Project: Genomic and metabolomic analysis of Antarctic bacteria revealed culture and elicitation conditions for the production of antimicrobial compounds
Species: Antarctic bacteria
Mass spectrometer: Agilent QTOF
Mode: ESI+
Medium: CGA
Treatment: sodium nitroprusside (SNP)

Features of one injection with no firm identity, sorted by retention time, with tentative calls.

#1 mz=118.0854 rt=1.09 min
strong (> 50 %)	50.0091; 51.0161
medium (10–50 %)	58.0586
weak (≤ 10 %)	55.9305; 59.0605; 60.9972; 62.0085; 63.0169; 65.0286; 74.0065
The ion is C5H12NO2+. A better scan would help confirm this. Some main peaks are unassigned, so the spectrum may be mixed.

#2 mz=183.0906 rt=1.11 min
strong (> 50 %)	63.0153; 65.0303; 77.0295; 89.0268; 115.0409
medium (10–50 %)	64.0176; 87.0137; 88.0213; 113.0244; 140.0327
Best ion formula, uncertain: C12H11N2+. A better scan would help confirm this. Some main peaks are unassigned, so the spectrum may be mixed.

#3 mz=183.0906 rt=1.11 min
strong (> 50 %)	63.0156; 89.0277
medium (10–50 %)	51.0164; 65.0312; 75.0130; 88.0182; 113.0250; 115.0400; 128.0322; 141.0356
Best ion formula, uncertain: C12H11N2+. A better scan would help confirm this. Some main peaks are unassigned, so the spectrum may be mixed.

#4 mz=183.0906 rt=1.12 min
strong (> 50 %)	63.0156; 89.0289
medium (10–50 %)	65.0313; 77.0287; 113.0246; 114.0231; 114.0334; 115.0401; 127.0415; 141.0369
Best ion formula, uncertain: C12H11N2+. A better scan would help confirm this. Some main peaks are unassigned, so the spectrum may be mixed.

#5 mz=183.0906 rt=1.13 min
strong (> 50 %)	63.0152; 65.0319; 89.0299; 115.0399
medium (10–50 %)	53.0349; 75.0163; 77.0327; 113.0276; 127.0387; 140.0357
Best ion formula, uncertain: C12H11N2+. A better scan would help confirm this. Some main peaks are unassigned, so the spectrum may be mixed.

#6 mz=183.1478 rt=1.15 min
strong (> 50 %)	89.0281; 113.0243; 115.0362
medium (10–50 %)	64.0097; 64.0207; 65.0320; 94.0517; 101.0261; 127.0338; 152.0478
Best ion formula, uncertain: C10H19N2O+. A better scan would help confirm this. Some main peaks are unassigned, so the spectrum may be mixed.

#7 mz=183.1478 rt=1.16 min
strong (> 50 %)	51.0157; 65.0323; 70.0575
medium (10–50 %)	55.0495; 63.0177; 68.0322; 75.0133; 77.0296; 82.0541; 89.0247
Best ion formula, uncertain: C10H19N2O+. A better scan would help confirm this. Some main peaks are unassigned, so the spectrum may be mixed.

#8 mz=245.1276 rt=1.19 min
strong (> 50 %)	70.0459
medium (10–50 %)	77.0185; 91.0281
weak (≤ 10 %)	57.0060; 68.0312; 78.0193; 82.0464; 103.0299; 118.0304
Best ion formula, uncertain: C14H17N2O2+. A better scan would help confirm this. Some main peaks are unassigned, so the spectrum may be mixed.

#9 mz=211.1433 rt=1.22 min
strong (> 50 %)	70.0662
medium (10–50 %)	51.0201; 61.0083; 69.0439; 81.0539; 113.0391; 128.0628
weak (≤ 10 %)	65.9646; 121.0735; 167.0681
Tentatively Cyclo(proline-leucine), CC(C)CC1NC(=O)C2CCCN2C1=O or a related isomer (C11H18N2O2, [M+H]+). Class: Carboxylic acids and derivatives.
Possible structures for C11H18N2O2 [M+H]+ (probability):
  Cyclo(proline-leucine), CC(C)CC1NC(=O)C2CCCN2C1=O: 0.52
  other: 0.48
Assigned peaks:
  69.0439: C3H5N2+ (loss of C8H14O2)
  70.0662: C4H8N+ (loss of C7H11NO2)
  113.0391: C9H5+ (loss of C2H14N2O2)

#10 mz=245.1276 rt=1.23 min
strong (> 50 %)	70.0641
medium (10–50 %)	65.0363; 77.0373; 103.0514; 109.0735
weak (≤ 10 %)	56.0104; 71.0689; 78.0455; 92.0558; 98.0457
Tentatively cyclo(L-Phe-D-Pro), O=C1NC(Cc2ccccc2)C(=O)N2CCCC12 or a related isomer (C14H16N2O2, [M+H]+).
Possible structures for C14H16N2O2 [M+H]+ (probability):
  cyclo(L-Phe-D-Pro), O=C1NC(Cc2ccccc2)C(=O)N2CCCC12: 0.69
  other: 0.31
Assigned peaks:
  70.0641: C4H8N+ (loss of C10H9NO2)
  77.0373: C6H5+ (loss of C8H12N2O2)
  103.0514: C3H7N2O2+ (loss of C11H10)

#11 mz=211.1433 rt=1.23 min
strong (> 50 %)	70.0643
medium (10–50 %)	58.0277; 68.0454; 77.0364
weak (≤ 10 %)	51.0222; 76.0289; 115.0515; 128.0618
Tentatively Cyclo(proline-leucine), CC(C)CC1NC(=O)C2CCCN2C1=O or a related isomer (C11H18N2O2, [M+H]+). Class: Carboxylic acids and derivatives.
Possible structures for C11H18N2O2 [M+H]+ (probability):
  Cyclo(proline-leucine), CC(C)CC1NC(=O)C2CCCN2C1=O: 0.50
  other: 0.50
Assigned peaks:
  51.0222: C4H3+ (loss of C7H16N2O2)
  58.0277: C2H4NO+ (loss of C9H15NO)
  70.0643: C4H8N+ (loss of C7H11NO2)

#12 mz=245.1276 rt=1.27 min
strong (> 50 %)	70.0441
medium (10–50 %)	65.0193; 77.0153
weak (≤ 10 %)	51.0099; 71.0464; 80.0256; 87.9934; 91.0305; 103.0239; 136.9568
Best ion formula, uncertain: C14H17N2O2+. A better scan would help confirm this. Some main peaks are unassigned, so the spectrum may be mixed.

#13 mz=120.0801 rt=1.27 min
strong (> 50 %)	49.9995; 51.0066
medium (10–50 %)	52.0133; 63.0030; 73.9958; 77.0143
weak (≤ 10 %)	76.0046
Best ion formula, uncertain: C8H10N+. A better scan would help confirm this. Some main peaks are unassigned, so the spectrum may be mixed.

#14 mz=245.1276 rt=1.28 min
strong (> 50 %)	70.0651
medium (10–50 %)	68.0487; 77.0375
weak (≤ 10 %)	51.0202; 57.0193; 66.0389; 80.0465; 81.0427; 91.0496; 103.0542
Tentatively cyclo(L-Phe-D-Pro), O=C1NC(Cc2ccccc2)C(=O)N2CCCC12 or a related isomer (C14H16N2O2, [M+H]+).
Possible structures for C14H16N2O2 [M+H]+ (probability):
  cyclo(L-Phe-D-Pro), O=C1NC(Cc2ccccc2)C(=O)N2CCCC12: 0.69
  other: 0.31
Assigned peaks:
  68.0487: C4H6N+ (loss of C10H11NO2)
  70.0651: C4H8N+ (loss of C10H9NO2)
  77.0375: C6H5+ (loss of C8H12N2O2)
  91.0496: C2H7N2O2+ (loss of C12H10)
  103.0542: C8H7+ (loss of C6H10N2O2)

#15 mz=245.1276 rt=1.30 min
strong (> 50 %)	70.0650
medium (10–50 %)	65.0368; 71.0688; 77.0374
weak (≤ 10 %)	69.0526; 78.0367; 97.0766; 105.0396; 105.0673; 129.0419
Tentatively cyclo(L-Phe-D-Pro), O=C1NC(Cc2ccccc2)C(=O)N2CCCC12 or a related isomer (C14H16N2O2, [M+H]+).
Possible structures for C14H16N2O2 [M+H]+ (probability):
  cyclo(L-Phe-D-Pro), O=C1NC(Cc2ccccc2)C(=O)N2CCCC12: 0.69
  other: 0.31
Assigned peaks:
  65.0368: C5H5+ (loss of C9H12N2O2)
  70.0650: C4H8N+ (loss of C10H9NO2)
  77.0374: C6H5+ (loss of C8H12N2O2)

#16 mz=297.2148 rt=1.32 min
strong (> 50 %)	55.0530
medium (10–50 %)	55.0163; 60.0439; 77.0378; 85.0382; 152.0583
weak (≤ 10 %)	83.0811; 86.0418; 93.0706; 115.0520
Fragments with one fitting formula: 93.0706 C7H9+, 85.0382 C3H5N2O+, 60.0439 C2H6NO+, 55.0530 C4H7+, 55.0163 C3H3O+. Ranked ion formulas (unconfirmed): C16H29N2O3+ 0.44.

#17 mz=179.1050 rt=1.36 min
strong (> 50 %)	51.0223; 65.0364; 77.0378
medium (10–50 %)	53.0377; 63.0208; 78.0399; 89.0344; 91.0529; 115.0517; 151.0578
Likely formula C11H14O2 ([M+H]+, ion C11H15O2+). A better scan would help confirm this.
Assigned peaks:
  51.0223: C4H3+ (loss of C7H12O2)
  53.0377: C4H5+ (loss of C7H10O2)
  77.0378: C6H5+ (loss of C5H10O2)
  91.0529: C7H7+ (loss of C4H8O2)

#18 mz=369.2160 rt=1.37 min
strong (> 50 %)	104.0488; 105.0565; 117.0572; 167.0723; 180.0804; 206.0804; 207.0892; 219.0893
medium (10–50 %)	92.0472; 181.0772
Likely formula C22H28N2O3 ([M+H]+, ion C22H29N2O3+).
Assigned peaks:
  104.0488: C7H6N+
  180.0804: C13H10N+ (loss of C9H19NO3)
  181.0772: C12H9N2+ (loss of C10H20O3)
  206.0804: C11H12NO3+ (loss of C11H17N)
  207.0892: C14H11N2+ (loss of C8H18O3)

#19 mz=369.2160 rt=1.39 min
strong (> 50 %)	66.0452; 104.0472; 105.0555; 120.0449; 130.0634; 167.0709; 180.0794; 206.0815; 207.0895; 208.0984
Likely formula C22H28N2O3 ([M+H]+, ion C22H29N2O3+). A better scan would help confirm this.
Assigned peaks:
  105.0555: C4H9O3+
  120.0449: C7H6NO+
  130.0634: C9H8N+
  167.0709: C9H11O3+
  180.0794: C13H10N+ (loss of C9H19NO3)
  206.0815: C11H12NO3+ (loss of C11H17N)
  207.0895: C14H11N2+ (loss of C8H18O3)

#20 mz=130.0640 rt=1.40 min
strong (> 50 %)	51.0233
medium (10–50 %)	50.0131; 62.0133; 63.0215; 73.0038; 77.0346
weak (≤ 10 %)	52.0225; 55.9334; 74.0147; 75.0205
The ion is C9H8N+. A better scan would help confirm this.
Assigned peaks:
  51.0233: C4H3+ (loss of C5H5N)
  63.0215: C5H3+ (loss of C4H5N)

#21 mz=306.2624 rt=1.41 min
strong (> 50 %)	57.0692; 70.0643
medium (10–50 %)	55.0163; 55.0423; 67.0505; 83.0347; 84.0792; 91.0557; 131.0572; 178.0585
Likely formula C16H35NO4 ([M+H]+, ion C16H36NO4+). A better scan would help confirm this.
Assigned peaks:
  55.0163: C3H3O+
  57.0692: C4H9+
  70.0643: C4H8N+
  84.0792: C5H10N+

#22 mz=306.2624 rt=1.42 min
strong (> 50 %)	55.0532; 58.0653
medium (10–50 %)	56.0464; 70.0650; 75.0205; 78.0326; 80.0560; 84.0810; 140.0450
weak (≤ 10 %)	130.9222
The ion is C16H36NO4+. A better scan would help confirm this.
Assigned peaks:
  55.0532: C4H7+
  58.0653: C3H8N+
  70.0650: C4H8N+
  78.0326: C5H4N+
  84.0810: C5H10N+

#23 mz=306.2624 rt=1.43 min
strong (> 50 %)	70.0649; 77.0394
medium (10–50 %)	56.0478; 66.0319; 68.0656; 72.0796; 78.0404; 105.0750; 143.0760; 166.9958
The ion is C16H36NO4+. A better scan would help confirm this.

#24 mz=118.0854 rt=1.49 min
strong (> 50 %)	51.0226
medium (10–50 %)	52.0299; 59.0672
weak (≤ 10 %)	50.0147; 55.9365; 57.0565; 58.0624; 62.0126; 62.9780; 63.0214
Best ion formula, uncertain: C5H12NO2+.
Assigned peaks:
  51.0226: C4H3+ (loss of CH9NO2)

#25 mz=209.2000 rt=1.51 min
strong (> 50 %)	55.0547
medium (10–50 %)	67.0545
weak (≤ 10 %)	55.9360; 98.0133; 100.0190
Likely formula C13H24N2 ([M+H]+, ion C13H25N2+).
Assigned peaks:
  55.0547: C4H7+ (loss of C9H18N2)
  67.0545: C5H7+ (loss of C8H18N2)

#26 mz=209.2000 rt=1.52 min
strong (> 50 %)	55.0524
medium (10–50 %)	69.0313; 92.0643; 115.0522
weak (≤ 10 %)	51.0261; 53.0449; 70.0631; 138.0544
The ion is C13H25N2+. A better scan would help confirm this.
Assigned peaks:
  55.0524: C4H7+ (loss of C9H18N2)

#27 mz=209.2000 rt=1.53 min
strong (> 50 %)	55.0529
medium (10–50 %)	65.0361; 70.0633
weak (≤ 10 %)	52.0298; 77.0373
The ion is C13H25N2+. A better scan would help confirm this.
Assigned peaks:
  55.0529: C4H7+ (loss of C9H18N2)
  70.0633: C4H8N+ (loss of C9H17N)
  77.0373: C6H5+ (loss of C7H20N2)

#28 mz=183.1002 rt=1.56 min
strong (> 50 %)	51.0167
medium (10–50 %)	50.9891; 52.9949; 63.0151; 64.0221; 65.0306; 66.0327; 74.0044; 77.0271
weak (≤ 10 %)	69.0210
The ion is C10H15O3+. A better scan would help confirm this. Some main peaks are unassigned, so the spectrum may be mixed.

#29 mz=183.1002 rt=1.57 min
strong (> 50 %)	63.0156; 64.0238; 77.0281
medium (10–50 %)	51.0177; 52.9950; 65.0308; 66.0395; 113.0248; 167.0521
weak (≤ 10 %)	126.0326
Best ion formula, uncertain: C10H15O3+. A better scan would help confirm this. Some main peaks are unassigned, so the spectrum may be mixed.

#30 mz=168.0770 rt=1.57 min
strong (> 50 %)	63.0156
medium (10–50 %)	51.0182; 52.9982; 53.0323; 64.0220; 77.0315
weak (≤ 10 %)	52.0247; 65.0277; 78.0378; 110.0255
Best ion formula, uncertain: C7H10N3O2+. A better scan would help confirm this. Some main peaks are unassigned, so the spectrum may be mixed.

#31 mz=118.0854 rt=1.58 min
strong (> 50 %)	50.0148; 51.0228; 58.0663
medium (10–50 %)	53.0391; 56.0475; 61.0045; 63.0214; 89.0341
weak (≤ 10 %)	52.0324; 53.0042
Best ion formula, uncertain: C5H12NO2+.
Assigned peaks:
  51.0228: C4H3+ (loss of CH9NO2)
  53.0391: C4H5+ (loss of CH7NO2)
  58.0663: C3H8N+ (loss of C2H4O2)

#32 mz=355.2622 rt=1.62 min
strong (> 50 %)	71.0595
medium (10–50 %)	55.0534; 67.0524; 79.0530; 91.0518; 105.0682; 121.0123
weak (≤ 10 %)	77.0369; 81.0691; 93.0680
Fragments with one fitting formula: 71.0595 C3H7N2+, 55.0534 C4H7+.

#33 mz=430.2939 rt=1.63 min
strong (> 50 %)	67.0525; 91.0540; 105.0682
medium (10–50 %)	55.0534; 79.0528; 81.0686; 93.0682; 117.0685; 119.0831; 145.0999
Best ion formula, uncertain: C26H40NO4+.
Assigned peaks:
  55.0534: C4H7+
  67.0525: C5H7+
  79.0528: C6H7+
  81.0686: C6H9+
  91.0540: C7H7+
  93.0682: C7H9+
  105.0682: C8H9+
  117.0685: C9H9+
  145.0999: C11H13+

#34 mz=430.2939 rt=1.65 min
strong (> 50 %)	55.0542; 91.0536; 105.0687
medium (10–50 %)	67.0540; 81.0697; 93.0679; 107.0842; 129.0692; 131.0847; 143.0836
Best ion formula, uncertain: C26H40NO4+.
Assigned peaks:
  55.0542: C4H7+
  67.0540: C5H7+
  81.0697: C6H9+
  91.0536: C7H7+
  93.0679: C7H9+
  105.0687: C8H9+
  107.0842: C8H11+
  129.0692: C10H9+
  131.0847: C10H11+
  143.0836: C11H11+
